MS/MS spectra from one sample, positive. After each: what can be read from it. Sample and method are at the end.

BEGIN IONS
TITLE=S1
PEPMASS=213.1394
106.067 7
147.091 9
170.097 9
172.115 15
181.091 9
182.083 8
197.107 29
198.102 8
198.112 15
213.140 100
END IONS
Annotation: Unknown. Elutes at 801 s. CE 15.

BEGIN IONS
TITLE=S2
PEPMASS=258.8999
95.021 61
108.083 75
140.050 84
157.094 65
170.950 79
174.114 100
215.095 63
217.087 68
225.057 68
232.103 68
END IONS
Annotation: Unknown. Elutes at 805 s. CE 15.

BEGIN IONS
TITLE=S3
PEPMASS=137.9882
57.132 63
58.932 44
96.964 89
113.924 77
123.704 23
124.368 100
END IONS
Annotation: Reads as inorganic or metal-containing ion. This scan alone may not settle the call. Confidence 0.78. Elutes at 853 s. CE 15.

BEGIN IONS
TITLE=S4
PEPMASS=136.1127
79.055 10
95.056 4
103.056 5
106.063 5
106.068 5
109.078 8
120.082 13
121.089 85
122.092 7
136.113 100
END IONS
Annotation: Ion formula probably C9H14N+. The call may need more than this one scan. Confidence 0.72. Elutes at 800 s. CE 15.
Peak formulas, by exact mass: 79.055 C6H7+ loss of C3H7N | 120.082 C8H10N+ loss of CH4 | 121.089 C8H11N+• | 136.113 C9H14N+ precursor

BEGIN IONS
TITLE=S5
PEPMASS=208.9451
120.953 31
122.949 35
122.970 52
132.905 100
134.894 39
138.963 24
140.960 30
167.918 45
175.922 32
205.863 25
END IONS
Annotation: Reads as inorganic or metal-containing ion. This scan alone may not settle the call. Confidence 0.78. The spectrum may be mixed. Elutes at 854 s. CE 15.

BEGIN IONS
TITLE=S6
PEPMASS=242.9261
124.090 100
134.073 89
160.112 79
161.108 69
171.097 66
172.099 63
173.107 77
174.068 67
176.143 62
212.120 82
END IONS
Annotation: Unknown. Elutes at 797 s. CE 15.

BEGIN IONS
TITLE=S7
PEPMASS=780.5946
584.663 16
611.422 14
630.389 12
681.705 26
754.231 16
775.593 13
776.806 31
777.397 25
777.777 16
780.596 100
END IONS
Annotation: No annotation. The spectrum may be mixed. Elutes at 814 s. CE 15.

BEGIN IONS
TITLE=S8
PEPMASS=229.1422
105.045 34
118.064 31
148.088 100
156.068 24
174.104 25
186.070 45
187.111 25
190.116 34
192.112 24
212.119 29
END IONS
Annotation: Not annotated. The spectrum may be mixed. Elutes at 796 s. CE 15.

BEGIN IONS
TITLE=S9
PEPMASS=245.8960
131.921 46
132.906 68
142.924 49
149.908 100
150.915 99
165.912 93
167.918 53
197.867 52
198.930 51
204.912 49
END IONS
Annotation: Reads as inorganic or metal-containing ion. This scan alone may not settle the call. Confidence 0.78. The spectrum may be mixed. Elutes at 862 s. CE 15.

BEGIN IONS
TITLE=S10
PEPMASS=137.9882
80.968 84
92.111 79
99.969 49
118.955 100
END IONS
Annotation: Reads as inorganic or metal-containing ion. This scan alone may not settle the call. Confidence 0.78. Elutes at 864 s. CE 15.

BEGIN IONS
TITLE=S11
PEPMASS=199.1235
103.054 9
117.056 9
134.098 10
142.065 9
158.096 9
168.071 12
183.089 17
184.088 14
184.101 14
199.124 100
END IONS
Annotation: Ion formula probably C13H15N2+. The call may need more than this one scan. Elutes at 802 s. CE 15.

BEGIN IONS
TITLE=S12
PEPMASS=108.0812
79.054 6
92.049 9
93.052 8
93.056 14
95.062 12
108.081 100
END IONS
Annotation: Ion formula probably C7H10N+. Elutes at 801 s. CE 15.

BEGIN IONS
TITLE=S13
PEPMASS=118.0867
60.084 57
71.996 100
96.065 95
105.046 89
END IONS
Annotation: Ion formula probably C5H12NO2+. Much of the strong signal is not assigned to this ion. Elutes at 808 s. CE 15.

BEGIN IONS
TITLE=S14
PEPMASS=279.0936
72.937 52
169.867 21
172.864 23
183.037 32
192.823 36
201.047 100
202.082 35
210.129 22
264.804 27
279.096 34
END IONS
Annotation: [M+H]+ of C18H15OP; best candidate, uncertain: Triphenylphosphine oxide, O=P(c1ccccc1)(c1ccccc1)c1ccccc1. Much of the strong signal is not assigned to this ion. Elutes at 863 s. CE 15.

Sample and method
Instrument: Waters SYNAPT G2-S
